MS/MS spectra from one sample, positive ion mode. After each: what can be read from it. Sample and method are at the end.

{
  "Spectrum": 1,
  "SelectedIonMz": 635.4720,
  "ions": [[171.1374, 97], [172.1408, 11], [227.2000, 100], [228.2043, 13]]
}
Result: [M+H]+ of C34H66O10; a weak lead is CCCCCCCCCCCC(=O)OCCOCCOCCOCCOCCOCCOCCOC(=O)CCCCCCC or something close to it. (p = 0.69). Retention 6.4 min.
Annotated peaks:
  227.2000 = C14H27O2+
  171.1374 = C10H19O2+
Candidates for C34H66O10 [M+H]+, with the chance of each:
  0.69 CCCCCCCCCCCC(=O)OCCOCCOCCOCCOCCOCCOCCOC(=O)CCCCCCC
  0.31 none of these

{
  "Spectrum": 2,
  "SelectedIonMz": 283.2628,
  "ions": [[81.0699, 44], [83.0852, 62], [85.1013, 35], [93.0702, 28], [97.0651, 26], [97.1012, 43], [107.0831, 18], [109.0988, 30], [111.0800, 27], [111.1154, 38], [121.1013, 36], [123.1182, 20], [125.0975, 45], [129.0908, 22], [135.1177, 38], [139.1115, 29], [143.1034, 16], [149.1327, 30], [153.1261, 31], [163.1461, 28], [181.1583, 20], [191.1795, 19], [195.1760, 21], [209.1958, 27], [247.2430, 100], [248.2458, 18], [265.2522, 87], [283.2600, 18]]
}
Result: C18H35O2+; most likely C18H34O2 as [M+H]+. No structure assigned. (p = 0.82). Retention 6.6 min.
Annotated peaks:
  283.2600 = precursor
  265.2522 = C18H33O+ loss of H2O
  181.1583 = C12H21O+
  153.1261 = C10H17O+
  149.1327 = C11H17+
  139.1115 = C9H15O+
  129.0908 = C7H13O2+
  121.1013 = C9H13+
  111.0800 = C7H11O+
  97.1012 = C7H13+
  97.0651 = C6H9O+
  93.0702 = C7H9+
  85.1013 = C6H13+
  83.0852 = C6H11+
  81.0699 = C6H9+

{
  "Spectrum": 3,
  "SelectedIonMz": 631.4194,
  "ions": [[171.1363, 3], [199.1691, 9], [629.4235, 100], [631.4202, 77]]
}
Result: Ion formula probably C32H62NaO10+. What was isolated is the M+2 isotope of that ion. (p = 0.67). Retention 6.3 min.

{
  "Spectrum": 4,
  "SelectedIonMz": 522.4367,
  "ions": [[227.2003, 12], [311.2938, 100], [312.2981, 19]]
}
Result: Composition C28H60NO7+; not identified further. Some main peaks are unassigned, so the spectrum may be mixed. Retention 6.5 min.

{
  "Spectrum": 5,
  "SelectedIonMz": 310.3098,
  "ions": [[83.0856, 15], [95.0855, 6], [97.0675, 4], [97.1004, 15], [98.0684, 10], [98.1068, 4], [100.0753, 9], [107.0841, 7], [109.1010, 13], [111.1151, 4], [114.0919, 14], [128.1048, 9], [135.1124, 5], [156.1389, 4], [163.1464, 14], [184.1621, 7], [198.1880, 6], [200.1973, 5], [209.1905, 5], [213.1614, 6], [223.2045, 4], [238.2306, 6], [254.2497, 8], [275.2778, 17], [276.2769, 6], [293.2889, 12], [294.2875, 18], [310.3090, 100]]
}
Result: Composition C20H40NO+; not identified further. Retention 6.6 min.

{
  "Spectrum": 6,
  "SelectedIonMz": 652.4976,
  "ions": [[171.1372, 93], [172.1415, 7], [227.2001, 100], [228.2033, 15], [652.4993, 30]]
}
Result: [M+NH4]+ of C34H66O10; a weak lead is CCCCCCCCCCCC(=O)OCCOCCOCCOCCOCCOCCOCCOC(=O)CCCCCCC or something close to it. (p = 0.68). Retention 6.4 min.
Annotated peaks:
  652.4993 = precursor
  227.2001 = C14H27O2+
  171.1372 = C10H19O2+
Candidates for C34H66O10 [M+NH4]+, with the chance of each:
  0.68 CCCCCCCCCCCC(=O)OCCOCCOCCOCCOCCOCCOCCOC(=O)CCCCCCC
  0.32 none of these

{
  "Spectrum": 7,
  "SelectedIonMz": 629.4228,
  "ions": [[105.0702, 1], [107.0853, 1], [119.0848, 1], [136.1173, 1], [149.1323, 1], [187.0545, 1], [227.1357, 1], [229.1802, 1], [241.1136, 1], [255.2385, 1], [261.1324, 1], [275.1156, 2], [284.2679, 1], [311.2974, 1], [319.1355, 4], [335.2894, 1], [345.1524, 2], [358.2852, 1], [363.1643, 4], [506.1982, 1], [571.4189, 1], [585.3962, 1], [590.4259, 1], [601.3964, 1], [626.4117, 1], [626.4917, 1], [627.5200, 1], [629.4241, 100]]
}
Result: C32H62NaO10+; most likely C32H62O10 as [M+Na]+. No structure assigned. (p = 0.80). Retention 6.3 min.
Annotated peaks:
  629.4241 = precursor
  363.1643 = C16H27O9+
  335.2894 = C20H40NaO2+
  319.1355 = C12H24NaO8+
  261.1324 = C12H21O6+
  229.1802 = C13H25O3+
  149.1323 = C11H17+
  119.0848 = C9H11+
  107.0853 = C8H11+
  105.0702 = C8H9+
Candidates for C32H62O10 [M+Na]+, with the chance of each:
  0.43 polysorbate 60, CCCCCCCCCCCCCCCCCC(=O)OCCOCC(OCCO)C1OCC(OCCO)C1OCCO
  0.10 CCCCCCCCC=CCCCCCCCC(O)OCCOCC(OCCO)C1OCC(OCCO)C1OCCO
  0.05 CCCCCCCCCCCCCCCCCC(=O)OCCOCCOCCOCCOCCOCCOCC(=O)O
  0.42 none of these

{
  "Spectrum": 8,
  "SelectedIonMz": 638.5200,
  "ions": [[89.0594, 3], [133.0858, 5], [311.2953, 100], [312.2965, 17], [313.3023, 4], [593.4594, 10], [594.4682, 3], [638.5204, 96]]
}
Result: Ion formula probably C34H72NO9+. This scan alone may not settle the call. Retention 6.3 min.

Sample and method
Sample origin: Homo sapiens
Acquired on: maXis
Run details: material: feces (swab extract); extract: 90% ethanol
Data set: AMG 500 09202016
